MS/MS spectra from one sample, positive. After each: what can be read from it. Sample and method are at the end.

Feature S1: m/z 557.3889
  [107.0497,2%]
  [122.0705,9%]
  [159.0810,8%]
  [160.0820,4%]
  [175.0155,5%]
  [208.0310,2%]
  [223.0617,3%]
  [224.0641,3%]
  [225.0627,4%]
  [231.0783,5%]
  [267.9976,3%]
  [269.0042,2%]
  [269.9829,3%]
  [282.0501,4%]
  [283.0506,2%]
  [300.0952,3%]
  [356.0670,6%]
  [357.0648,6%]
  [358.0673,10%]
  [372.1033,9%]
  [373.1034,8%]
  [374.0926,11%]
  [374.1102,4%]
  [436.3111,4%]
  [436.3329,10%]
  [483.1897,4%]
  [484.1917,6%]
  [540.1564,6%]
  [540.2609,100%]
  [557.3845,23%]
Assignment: Best ion formula, uncertain: C32H53N4O2S+. This scan alone may not settle the call. Much of the strong signal is not assigned to this ion. It comes off at 177 s.

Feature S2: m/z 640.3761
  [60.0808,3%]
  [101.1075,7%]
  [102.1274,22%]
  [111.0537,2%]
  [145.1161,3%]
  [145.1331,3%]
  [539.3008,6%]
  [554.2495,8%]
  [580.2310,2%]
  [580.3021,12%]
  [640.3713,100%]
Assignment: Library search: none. Formula: undetermined. Low-mass fragments fit 102.1274 C6H16N+, 101.1075 C5H13N2+, 60.0808 C3H10N+. It comes off at 177 s.

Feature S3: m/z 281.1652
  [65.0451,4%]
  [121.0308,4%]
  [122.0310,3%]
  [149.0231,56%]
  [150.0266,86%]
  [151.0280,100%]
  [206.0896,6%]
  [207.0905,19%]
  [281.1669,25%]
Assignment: Best ion formula, uncertain: C16H23O4+. The selected precursor is its M+2 isotope peak. It comes off at 179 s.

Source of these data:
Method: positive mode QTOF
Run type: pooled QC
Project: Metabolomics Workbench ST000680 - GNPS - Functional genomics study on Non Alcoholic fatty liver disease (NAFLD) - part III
